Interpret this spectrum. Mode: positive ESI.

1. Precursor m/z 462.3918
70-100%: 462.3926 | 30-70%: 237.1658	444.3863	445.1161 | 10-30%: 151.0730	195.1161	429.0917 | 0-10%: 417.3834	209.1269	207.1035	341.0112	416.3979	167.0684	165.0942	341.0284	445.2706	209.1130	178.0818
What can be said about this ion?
Best ion formula, uncertain: C29H52NO3+. This scan alone may not settle the call. RT = 214 s

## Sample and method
Source: Homo sapiens
Material: plasma
Time: visit 3
Clinical group: metabolic syndrome
Dataset: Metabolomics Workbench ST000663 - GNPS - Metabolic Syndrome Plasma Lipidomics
